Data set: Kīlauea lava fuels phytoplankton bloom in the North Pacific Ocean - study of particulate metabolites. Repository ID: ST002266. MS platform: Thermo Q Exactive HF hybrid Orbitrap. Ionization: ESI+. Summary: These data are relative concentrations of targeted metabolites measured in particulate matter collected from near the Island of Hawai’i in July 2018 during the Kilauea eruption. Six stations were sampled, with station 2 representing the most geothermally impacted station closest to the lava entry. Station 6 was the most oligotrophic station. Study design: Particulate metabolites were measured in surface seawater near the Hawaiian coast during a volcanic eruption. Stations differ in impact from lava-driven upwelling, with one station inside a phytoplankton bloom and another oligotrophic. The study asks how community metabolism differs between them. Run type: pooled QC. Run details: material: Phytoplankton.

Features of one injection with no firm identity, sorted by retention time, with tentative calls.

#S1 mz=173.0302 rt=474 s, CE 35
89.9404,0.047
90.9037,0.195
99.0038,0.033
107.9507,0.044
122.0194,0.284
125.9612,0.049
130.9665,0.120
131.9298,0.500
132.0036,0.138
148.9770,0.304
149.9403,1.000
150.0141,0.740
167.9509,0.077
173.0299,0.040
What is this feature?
Reads as inorganic or metal-containing ion. This scan alone may not settle the call.

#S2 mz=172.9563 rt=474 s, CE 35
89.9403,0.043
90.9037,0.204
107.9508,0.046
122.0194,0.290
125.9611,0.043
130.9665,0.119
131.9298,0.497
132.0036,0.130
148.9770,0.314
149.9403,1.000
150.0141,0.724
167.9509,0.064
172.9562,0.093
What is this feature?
Reads as inorganic or metal-containing ion. The spectrum may be mixed.

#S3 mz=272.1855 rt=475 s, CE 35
53.0254,0.086
59.0630,0.087
119.1020,0.106
169.0378,0.096
195.1381,1.000 = C12H19O2+
204.0252,0.104
206.0745,0.089
214.7863,0.094
220.9511,0.619
255.1586,0.133
Which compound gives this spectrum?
Ion formula probably C14H26NO4+.

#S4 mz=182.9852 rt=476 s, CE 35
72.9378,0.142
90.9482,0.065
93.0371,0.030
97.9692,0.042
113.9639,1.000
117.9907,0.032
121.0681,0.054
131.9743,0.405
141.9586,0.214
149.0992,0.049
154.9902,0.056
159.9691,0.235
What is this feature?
Reads as inorganic or metal-containing ion.

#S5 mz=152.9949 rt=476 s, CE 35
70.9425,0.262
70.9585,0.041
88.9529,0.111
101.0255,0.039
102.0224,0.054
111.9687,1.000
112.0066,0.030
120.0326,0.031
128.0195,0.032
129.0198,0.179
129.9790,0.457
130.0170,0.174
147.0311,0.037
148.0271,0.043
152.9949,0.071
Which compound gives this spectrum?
Reads as inorganic or metal-containing ion. This scan alone may not settle the call.

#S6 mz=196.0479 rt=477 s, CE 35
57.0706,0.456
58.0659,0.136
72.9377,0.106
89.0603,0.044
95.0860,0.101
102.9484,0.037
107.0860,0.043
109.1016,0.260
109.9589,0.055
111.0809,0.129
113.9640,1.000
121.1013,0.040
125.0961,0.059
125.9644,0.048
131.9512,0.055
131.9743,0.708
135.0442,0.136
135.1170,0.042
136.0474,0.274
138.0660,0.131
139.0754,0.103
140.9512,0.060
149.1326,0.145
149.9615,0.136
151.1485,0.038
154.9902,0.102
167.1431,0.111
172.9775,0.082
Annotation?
Reads as multiply charged ion. This ion alone may not settle the call. The spectrum may be mixed.

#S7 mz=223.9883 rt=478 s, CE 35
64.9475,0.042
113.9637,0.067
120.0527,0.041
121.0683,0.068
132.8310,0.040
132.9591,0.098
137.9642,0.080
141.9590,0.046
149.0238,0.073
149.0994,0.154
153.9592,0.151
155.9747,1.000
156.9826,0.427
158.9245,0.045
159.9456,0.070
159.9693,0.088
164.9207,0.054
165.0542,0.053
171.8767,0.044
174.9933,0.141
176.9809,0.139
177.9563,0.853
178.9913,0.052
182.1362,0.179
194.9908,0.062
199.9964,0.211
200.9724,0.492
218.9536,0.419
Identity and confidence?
Reads as inorganic or metal-containing ion.

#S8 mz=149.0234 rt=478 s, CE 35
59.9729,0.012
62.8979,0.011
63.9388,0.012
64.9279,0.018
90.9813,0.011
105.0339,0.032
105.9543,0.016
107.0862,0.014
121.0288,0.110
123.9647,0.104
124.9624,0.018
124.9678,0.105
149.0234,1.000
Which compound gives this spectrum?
Ion formula probably C8H5O3+.

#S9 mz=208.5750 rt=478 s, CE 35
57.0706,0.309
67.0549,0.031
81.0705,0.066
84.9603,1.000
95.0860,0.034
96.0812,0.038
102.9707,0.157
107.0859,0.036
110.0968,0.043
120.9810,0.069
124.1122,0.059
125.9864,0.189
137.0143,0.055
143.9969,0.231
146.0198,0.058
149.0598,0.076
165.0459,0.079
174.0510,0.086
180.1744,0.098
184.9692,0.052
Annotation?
Reads as inorganic or metal-containing ion. This scan alone may not settle the call. The spectrum may be mixed.

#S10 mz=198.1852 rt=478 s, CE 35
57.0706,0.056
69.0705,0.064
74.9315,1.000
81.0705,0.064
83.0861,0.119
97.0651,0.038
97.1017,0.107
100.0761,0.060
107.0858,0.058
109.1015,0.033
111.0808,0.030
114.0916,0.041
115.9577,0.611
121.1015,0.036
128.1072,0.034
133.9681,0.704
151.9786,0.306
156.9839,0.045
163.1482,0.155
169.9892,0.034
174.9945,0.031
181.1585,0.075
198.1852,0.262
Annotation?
Composition C12H24NO+; not identified further. Much of the strong signal is not assigned to this ion. The spectrum may be mixed.

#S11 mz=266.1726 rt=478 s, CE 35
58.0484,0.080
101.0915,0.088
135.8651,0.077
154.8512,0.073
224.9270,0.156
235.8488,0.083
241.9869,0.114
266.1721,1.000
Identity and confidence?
Ion formula probably C13H25NNaO3+. This ion alone may not settle the call.

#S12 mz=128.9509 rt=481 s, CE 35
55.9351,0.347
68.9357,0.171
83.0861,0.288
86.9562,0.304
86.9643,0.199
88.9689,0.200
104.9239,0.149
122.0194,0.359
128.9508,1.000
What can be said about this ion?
Reads as inorganic or metal-containing ion.

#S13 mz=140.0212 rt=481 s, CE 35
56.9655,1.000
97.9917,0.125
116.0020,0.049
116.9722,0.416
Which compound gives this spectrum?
Reads as inorganic or metal-containing ion.

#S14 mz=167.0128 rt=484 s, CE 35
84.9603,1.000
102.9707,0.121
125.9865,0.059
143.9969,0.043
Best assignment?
Reads as calcium adduct ion (CaC5H7N2O2+).

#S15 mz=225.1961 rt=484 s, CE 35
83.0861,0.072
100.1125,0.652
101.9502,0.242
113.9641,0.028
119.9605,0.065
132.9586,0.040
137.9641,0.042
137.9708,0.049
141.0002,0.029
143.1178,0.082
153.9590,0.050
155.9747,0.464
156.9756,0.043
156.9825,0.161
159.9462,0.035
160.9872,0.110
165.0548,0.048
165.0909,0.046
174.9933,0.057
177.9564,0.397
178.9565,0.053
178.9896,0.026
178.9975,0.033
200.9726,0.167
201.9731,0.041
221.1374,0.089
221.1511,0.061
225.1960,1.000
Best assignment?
[M+H]+ of C13H24N2O; best candidate, uncertain: Dicyclohexylurea, O=C(NC1CCCCC1)NC1CCCCC1. The spectrum may be mixed.
